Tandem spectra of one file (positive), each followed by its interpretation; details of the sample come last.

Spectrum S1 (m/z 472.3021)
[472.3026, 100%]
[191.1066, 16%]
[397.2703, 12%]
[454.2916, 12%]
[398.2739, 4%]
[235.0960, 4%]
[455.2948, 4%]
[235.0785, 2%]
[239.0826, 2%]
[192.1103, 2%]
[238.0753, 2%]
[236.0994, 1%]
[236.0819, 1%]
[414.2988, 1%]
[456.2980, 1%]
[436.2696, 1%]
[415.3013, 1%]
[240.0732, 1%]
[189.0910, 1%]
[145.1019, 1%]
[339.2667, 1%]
[M+Na]+ of C26H43NO5; a weak lead is glycodeoxycholic acid, CC(CCC(=O)NCC(=O)O)C1CCC2C3CCC4CC(O)CCC4(C)C3CC(O)C12C or something close to it. Likely class: Steroids and steroid derivatives. It comes off at 645 s.
Assigned peaks: 191.1066 C12H15O2+; 235.0960 C13H15O4+; 397.2703 C24H38NaO3+ loss of C2H5NO2; 414.2988 C26H40NO3+ loss of H3NaO2; 454.2916 C26H41NNaO4+ loss of H2O; 472.3026 C26H43NNaO5+ (precursor)
Ranked candidates for C26H43NO5 [M+Na]+: glycodeoxycholic acid, CC(CCC(=O)NCC(=O)O)C1CCC2C3CCC4CC(O)CCC4(C)C3CC(O)C12C: 0.23; Glycohyodeoxycholic acid, CC(CCC(=O)NCC(=O)O)C1CCC2C3CC(O)C4CC(O)CCC4(C)C3CCC12C: 0.03; something else: 0.74

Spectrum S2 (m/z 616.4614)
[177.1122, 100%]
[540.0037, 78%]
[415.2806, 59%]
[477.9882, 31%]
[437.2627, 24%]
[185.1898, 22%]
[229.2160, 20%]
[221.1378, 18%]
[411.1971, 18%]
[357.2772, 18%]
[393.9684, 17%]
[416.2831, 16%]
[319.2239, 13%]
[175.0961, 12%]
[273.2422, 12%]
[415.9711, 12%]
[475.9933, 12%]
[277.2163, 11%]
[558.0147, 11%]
C30H66NO11+; most likely C30H62O11 as [M+NH4]+. No structure assigned. It comes off at 679 s.

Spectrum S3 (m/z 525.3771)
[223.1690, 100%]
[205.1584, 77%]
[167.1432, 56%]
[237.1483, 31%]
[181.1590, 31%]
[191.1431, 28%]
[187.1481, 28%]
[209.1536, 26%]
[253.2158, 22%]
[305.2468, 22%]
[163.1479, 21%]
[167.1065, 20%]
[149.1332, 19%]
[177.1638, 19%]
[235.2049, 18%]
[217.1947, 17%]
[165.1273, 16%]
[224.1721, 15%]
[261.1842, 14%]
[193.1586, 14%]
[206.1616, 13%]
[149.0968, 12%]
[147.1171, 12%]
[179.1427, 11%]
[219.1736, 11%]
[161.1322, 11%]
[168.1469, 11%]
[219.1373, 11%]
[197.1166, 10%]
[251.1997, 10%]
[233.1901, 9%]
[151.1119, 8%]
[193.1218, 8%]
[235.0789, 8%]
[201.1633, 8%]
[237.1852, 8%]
Formula candidates: C30H53O7+, score 0.90. The first would be C30H52O7 as [M+H]+. If C30H53O7+: fragments: 305.2468 C20H33O2+, 261.1842 C17H25O2+, 253.2158 C16H29O2+, 251.1997 C16H27O2+, 237.1852 C15H25O2+, 237.1483 C14H21O3+, 235.2049 C16H27O+, 233.1901 C16H25O+, 223.1690 C14H23O2+, 219.1736 C15H23O+, 219.1373 C14H19O2+, 217.1947 C16H25+, 209.1536 C13H21O2+, 205.1584 C14H21O+, 201.1633 C15H21+, 197.1166 C11H17O3+, 193.1586 C13H21O+, 193.1218 C12H17O2+, 191.1431 C13H19O+, 187.1481 C14H19+, 181.1590 C12H21O+, 179.1427 C12H19O+, 177.1638 C13H21+, 167.1432 C11H19O+, 167.1065 C10H15O2+, 165.1273 C11H17O+, 163.1479 C12H19+, 161.1322 C12H17+, 151.1119 C10H15O+, 149.1332 C11H17+, 149.0968 C10H13O+, 147.1171 C11H15+. It comes off at 692 s.

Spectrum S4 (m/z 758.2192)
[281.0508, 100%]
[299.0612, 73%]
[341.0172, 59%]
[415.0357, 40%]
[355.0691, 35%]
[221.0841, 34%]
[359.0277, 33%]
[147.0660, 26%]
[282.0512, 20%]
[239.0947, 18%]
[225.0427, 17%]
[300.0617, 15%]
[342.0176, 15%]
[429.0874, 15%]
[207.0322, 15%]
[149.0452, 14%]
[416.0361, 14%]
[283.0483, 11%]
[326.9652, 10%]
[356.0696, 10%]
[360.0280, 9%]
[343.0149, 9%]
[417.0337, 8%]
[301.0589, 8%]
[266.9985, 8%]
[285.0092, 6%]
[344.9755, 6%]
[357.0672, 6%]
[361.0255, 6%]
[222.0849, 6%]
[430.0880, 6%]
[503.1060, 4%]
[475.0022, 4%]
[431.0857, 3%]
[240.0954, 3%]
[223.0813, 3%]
Low-mass fragments fit 149.0452 C6H5N4O+, 147.0660 C7H7N4+. It comes off at 782 s.

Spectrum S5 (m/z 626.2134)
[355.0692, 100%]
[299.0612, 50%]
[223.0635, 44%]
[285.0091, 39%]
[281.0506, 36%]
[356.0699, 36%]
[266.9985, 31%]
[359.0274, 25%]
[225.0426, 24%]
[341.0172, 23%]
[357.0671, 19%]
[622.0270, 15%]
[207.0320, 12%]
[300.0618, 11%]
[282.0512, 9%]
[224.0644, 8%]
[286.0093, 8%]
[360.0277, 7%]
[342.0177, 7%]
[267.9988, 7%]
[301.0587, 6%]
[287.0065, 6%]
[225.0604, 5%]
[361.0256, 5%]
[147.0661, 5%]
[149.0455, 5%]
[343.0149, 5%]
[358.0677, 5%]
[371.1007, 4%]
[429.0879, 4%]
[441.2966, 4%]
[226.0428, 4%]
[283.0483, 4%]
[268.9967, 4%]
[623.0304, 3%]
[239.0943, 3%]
Low-mass fragments fit 149.0455 C6H5N4O+, 147.0661 C7H7N4+. It comes off at 811 s.

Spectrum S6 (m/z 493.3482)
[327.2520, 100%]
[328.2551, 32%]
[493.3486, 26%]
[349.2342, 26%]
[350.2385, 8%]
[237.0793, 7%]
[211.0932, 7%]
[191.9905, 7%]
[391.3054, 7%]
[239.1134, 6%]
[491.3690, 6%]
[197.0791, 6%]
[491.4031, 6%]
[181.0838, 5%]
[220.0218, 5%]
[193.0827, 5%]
Tentative composition C27H50NaO6+. It comes off at 817 s.
Assigned peaks: 181.0838 C8H14NaO3+; 193.0827 C9H14NaO3+; 197.0791 C8H14NaO4+; 211.0932 C9H16NaO4+; 327.2520 C19H35O4+ loss of C8H15NaO2; 349.2342 C19H34NaO4+ loss of C8H16O2; 391.3054 C21H43O6+ loss of C6H7Na; 493.3486 C27H50NaO6+ (precursor)

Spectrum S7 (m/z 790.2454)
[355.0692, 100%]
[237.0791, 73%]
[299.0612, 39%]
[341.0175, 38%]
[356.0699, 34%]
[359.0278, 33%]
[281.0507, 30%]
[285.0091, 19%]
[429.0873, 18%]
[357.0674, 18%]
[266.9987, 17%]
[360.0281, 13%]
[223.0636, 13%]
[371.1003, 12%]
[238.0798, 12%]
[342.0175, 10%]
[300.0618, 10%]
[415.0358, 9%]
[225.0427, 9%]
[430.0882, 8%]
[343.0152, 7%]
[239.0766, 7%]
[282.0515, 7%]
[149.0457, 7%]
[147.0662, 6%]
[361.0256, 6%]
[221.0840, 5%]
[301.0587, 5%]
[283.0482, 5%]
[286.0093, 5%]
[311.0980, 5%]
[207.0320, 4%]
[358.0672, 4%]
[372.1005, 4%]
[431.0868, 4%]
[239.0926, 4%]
Low-mass fragments fit 149.0457 C6H5N4O+, 147.0662 C7H7N4+. It comes off at 832 s.

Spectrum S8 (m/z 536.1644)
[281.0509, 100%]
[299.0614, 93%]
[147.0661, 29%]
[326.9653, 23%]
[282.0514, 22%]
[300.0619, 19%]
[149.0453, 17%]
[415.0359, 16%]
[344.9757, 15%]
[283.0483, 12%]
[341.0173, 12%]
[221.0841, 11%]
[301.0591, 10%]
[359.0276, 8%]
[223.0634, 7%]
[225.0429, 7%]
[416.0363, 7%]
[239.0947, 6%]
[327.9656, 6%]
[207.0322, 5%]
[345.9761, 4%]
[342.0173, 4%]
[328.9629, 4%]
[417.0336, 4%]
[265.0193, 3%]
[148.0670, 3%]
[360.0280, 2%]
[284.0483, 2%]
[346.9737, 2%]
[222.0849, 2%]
Low-mass fragments fit 149.0453 C6H5N4O+, 147.0661 C7H7N4+. It comes off at 843 s.

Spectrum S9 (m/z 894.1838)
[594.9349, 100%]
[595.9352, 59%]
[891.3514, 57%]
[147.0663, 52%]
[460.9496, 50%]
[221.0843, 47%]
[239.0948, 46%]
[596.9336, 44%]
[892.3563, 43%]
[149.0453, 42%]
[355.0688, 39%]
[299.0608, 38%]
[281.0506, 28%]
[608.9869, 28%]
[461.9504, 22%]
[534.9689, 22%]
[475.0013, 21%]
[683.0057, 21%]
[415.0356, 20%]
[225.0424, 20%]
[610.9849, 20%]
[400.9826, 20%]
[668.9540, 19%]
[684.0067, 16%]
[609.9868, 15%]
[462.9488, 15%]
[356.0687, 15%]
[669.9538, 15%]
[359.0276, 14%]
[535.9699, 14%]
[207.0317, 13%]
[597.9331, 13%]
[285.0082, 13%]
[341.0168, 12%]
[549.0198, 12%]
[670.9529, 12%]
Low-mass fragments fit 149.0453 C6H5N4O+, 147.0663 C7H7N4+. It comes off at 847 s.

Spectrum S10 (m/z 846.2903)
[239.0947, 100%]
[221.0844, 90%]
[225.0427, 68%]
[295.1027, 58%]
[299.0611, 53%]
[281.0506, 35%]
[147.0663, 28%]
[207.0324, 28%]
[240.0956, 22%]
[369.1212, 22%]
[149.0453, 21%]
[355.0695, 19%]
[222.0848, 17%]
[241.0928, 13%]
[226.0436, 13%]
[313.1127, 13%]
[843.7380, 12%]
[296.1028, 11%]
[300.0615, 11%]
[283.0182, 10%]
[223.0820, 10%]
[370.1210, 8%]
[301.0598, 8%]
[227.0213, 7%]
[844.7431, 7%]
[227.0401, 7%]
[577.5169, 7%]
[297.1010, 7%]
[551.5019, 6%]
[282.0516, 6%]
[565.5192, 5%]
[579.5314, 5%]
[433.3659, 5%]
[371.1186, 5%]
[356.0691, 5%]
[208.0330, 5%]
Low-mass fragments fit 149.0453 C6H5N4O+, 147.0663 C7H7N4+. It comes off at 877 s.

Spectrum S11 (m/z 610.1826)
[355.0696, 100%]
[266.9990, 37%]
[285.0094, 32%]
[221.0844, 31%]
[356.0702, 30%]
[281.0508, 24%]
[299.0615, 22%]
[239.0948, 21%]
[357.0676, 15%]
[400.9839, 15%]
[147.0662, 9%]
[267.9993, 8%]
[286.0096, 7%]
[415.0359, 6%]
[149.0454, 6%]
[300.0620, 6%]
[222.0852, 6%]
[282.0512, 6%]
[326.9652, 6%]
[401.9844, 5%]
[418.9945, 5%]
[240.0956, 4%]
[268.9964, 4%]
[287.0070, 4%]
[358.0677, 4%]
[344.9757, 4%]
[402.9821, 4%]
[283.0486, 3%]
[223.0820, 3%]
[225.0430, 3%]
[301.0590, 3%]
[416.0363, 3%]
Low-mass fragments fit 149.0454 C6H5N4O+, 147.0662 C7H7N4+. It comes off at 887 s.

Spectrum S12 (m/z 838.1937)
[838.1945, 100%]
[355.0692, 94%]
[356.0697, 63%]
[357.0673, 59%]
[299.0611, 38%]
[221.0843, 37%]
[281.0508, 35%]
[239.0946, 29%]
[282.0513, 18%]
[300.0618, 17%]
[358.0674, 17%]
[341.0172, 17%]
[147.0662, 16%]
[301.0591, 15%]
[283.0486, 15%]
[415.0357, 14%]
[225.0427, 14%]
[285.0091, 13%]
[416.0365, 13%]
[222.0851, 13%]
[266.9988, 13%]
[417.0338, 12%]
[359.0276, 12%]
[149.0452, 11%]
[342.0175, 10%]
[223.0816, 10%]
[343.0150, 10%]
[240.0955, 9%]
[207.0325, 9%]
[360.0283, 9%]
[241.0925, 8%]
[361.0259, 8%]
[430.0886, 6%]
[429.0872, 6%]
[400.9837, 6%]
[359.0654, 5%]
Low-mass fragments fit 149.0452 C6H5N4O+, 147.0662 C7H7N4+. It comes off at 898 s.

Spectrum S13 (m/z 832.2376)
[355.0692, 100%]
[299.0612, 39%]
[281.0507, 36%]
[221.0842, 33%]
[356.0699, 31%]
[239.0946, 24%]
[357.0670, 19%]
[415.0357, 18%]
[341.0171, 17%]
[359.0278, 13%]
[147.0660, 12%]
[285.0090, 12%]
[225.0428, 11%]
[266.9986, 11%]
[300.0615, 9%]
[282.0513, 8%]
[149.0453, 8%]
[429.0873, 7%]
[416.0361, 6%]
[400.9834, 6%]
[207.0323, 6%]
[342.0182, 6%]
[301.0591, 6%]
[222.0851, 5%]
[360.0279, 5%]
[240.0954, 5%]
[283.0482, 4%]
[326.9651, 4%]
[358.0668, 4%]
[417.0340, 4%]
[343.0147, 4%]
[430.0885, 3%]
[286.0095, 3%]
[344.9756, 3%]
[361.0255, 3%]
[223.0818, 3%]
Low-mass fragments fit 149.0453 C6H5N4O+, 147.0660 C7H7N4+. It comes off at 906 s.

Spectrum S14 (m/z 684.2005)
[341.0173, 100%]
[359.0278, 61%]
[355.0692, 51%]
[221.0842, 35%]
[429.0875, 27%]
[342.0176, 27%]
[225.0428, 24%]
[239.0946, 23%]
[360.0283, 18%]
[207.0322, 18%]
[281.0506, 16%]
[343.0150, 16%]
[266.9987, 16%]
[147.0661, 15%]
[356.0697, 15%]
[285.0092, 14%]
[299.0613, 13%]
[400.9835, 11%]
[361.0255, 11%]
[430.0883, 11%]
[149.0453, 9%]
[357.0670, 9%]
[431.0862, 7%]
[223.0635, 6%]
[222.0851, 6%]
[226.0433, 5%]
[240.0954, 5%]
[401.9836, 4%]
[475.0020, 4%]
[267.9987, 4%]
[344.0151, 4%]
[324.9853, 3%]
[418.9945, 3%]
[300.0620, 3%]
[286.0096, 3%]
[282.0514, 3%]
Low-mass fragments fit 149.0453 C6H5N4O+, 147.0661 C7H7N4+. It comes off at 929 s.

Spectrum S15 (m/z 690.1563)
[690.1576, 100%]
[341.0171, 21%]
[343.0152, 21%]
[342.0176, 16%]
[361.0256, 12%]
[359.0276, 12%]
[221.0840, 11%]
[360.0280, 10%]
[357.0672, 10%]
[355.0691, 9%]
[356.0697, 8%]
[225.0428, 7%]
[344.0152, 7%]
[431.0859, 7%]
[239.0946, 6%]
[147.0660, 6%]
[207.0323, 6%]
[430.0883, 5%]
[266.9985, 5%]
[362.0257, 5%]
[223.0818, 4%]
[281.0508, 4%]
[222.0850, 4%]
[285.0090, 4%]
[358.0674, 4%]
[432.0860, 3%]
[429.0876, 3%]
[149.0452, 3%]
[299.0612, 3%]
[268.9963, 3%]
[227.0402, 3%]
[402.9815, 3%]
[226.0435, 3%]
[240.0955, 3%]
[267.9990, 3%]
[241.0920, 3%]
Low-mass fragments fit 149.0452 C6H5N4O+, 147.0660 C7H7N4+. It comes off at 933 s.

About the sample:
Source: Actinomadura sp.
Mass spectrometer: maXis
Method: maXis QTOF MS/MS
Strain: WMMB499
Data set: An Actinomadura Sp. known as wmmb499 which is a prolific producer of new natural products.
Keywords: forazoline, ecteinamycin, halomadurones
